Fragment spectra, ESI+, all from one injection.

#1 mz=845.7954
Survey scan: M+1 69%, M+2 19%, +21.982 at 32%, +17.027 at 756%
67.0549 = 146 <C5H7+>, 69.0706 = 954 <C5H9+>, 71.0862 = 808 <C5H11+>, 81.0704 = 281 <C6H9+>, 83.0860 = 1000 <C6H11+>,
85.1016 = 555 <C6H13+>, 95.0859 = 327 <C7H11+>, 97.1015 = 959 <C7H13+>, 109.1013 = 230 <C8H13+>, 111.1170 = 420 <C8H15+>
ID: Best ion formula, uncertain: C55H105O5+. Confidence 0.71. RT = 21.1 min CE 30.

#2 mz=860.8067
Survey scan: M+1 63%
69.0706 = 845 <C5H9+>, 71.0862 = 924 <C5H11+>, 81.0704 = 526 <C6H9+>, 83.0860 = 1000 <C6H11+>, 85.1016 = 717 <C6H13+>,
95.0859 = 777 <C7H11+>, 97.1015 = 955 <C7H13+>, 109.1013 = 520 <C8H13+>, 111.1170 = 467 <C8H15+>, 603.5336 = 426 <C39H71O4+>
ID: Ion C55H106NO5+, likely [M+NH4]+ of C55H102O5; structure open. Confidence 0.79. RT = 21.2 min CE 30.

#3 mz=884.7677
67.0550 = 425 <C5H7+>, 69.0706 = 425 <C5H9+>, 71.0862 = 763 <C5H11+>, 81.0704 = 748 <C6H9+>, 83.0860 = 606 <C6H11+>,
85.1016 = 646 <C6H13+>, 95.0859 = 1000 <C7H11+>, 97.1014 = 456 <C7H13+>, 109.1013 = 533 <C8H13+>, 313.2729 = 332
ID: Ion C56H102NO6+, likely [M+NH4]+ of C56H98O6; structure open. Likely class: Glycerolipids. Confidence 0.97. The spectrum may be mixed. RT = 21.1 min CE 30.

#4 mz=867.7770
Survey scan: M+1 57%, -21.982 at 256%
69.0706 = 406 <C5H9+>, 71.0862 = 984 <C5H11+>, 81.0704 = 490 <C6H9+>, 83.0860 = 669 <C6H11+>, 85.1016 = 741 <C6H13+>,
95.0859 = 766 <C7H11+>, 97.1015 = 607 <C7H13+>, 109.1013 = 561 <C8H13+>, 593.5490 = 413 <C36H74NaO4+>, 867.7761 = 1000 <precursor>
ID: Best ion formula, uncertain: C55H104NaO5+. RT = 21.1 min CE 30.

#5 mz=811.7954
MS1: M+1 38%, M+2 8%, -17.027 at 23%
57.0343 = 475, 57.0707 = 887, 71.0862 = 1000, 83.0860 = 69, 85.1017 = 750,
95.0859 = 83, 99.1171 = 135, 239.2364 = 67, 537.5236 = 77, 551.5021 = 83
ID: By mass alone: 99.1171 C7H15+, 95.0859 C7H11+, 85.1017 C6H13+, 83.0860 C6H11+, 71.0862 C5H11+. RT = 21.1 min CE 30.

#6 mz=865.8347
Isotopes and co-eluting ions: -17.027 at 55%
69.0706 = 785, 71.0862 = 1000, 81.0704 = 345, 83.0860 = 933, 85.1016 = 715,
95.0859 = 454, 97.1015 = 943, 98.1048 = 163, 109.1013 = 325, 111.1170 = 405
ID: By mass alone: 111.1170 C8H15+, 109.1013 C8H13+, 97.1015 C7H13+, 95.0859 C7H11+, 85.1016 C6H13+, 83.0860 C6H11+, 81.0704 C6H9+, 71.0862 C5H11+, 69.0706 C5H9+. RT = 21.1 min CE 30.

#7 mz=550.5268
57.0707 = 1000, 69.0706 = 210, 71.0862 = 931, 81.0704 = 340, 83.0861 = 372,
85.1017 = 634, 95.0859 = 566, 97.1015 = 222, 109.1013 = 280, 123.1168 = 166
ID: By mass alone: 109.1013 C8H13+, 97.1015 C7H13+, 95.0859 C7H11+, 85.1017 C6H13+, 83.0861 C6H11+, 81.0704 C6H9+, 71.0862 C5H11+, 69.0706 C5H9+. RT = 21.1 min CE 30.

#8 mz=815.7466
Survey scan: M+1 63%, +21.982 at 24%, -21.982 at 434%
57.0343 = 256 <C3H5O+>, 57.0707 = 719 <C4H9+>, 69.0706 = 205 <C5H9+>, 71.0862 = 928 <C5H11+>, 83.0860 = 173 <C6H11+>,
85.1016 = 644 <C6H13+>, 95.0858 = 143 <C7H11+>, 109.1013 = 156 <C8H13+>, 184.0729 = 167, 815.7448 = 1000 <precursor>
ID: Best ion formula, uncertain: C51H100NaO5+. RT = 21.1 min CE 30.

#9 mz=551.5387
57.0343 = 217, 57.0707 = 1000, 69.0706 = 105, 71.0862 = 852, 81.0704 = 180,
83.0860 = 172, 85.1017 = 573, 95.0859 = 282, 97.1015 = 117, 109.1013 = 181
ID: By mass alone: 109.1013 C8H13+, 97.1015 C7H13+, 95.0859 C7H11+, 85.1017 C6H13+, 83.0860 C6H11+, 81.0704 C6H9+, 71.0862 C5H11+, 69.0706 C5H9+. The spectrum may be mixed. RT = 21.2 min CE 30.

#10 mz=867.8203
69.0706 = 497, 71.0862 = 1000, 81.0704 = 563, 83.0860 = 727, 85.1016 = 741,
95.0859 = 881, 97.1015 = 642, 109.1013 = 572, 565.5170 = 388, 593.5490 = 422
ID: By mass alone: 109.1013 C8H13+, 97.1015 C7H13+, 95.0859 C7H11+, 85.1016 C6H13+, 83.0860 C6H11+, 81.0704 C6H9+, 71.0862 C5H11+, 69.0706 C5H9+. The spectrum may be mixed. RT = 21.1 min CE 30.

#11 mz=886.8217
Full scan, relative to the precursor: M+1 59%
69.0706 = 715 <C5H9+>, 71.0862 = 469 <C5H11+>, 81.0704 = 694 <C6H9+>, 83.0860 = 791 <C6H11+>, 95.0859 = 1000 <C7H11+>,
97.1015 = 677 <C7H13+>, 109.1013 = 583 <C8H13+>, 121.1012 = 444 <C9H13+>, 135.1167 = 460 <C10H15+>, 603.5336 = 832 <C39H71O4+>
ID: Best ion formula, uncertain: C57H108NO5+. RT = 21.1 min CE 30.

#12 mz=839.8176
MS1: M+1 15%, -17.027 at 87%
69.0706 = 177 <C5H9+>, 71.0862 = 1000 <C5H11+>, 72.0895 = 164, 81.0704 = 94 <C6H9+>, 83.0860 = 234 <C6H11+>,
85.1016 = 744 <C6H13+>, 86.1050 = 121, 95.0858 = 117 <C7H11+>, 97.1015 = 212 <C7H13+>, 99.1171 = 127 <C7H15+>
ID: Best ion formula, uncertain: C52H107N2O5+. This ion alone may not settle the call. Confidence 0.82. RT = 21.1 min CE 30.

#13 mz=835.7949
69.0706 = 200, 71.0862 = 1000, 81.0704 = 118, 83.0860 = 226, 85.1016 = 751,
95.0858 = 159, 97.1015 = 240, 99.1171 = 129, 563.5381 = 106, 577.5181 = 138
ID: Best ion formula, uncertain: C53H104NO5+. RT = 21.2 min CE 30.

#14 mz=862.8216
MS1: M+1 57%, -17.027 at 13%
69.0706 = 792 <C5H9+>, 71.0862 = 718 <C5H11+>, 81.0704 = 335 <C6H9+>, 83.0860 = 1000 <C6H11+>, 85.1016 = 516 <C6H13+>,
95.0858 = 393 <C7H11+>, 97.1015 = 956 <C7H13+>, 109.1013 = 244 <C8H13+>, 111.1170 = 471 <C8H15+>, 577.5182 = 176 <C37H69O4+>
ID: Best ion formula, uncertain: C55H108NO5+. Confidence 0.67. RT = 21.1 min CE 30.

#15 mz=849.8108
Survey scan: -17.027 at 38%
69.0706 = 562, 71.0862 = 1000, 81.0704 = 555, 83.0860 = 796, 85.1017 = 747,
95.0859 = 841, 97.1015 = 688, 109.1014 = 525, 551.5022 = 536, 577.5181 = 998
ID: By mass alone: 109.1014 C8H13+, 97.1015 C7H13+, 95.0859 C7H11+, 85.1017 C6H13+, 83.0860 C6H11+, 81.0704 C6H9+, 71.0862 C5H11+, 69.0706 C5H9+. RT = 21.1 min CE 30.

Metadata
Organism or sample type: Cricetulus griseus
Mass spectrometer: Thermo Q Exactive Orbitrap
Extract: acidified chloroform/methanol (1:2)
Material: Golgi membrane from CHO cells
This injection: chromatography: Reversed phase; ACQUITY BEH C8 column (2.1 × 100 mm, 1.7 µm); Golgi membrane sample
Title: Analysis of short chain phosphatidylcholine (PC) on the Golgi membrane
Accession: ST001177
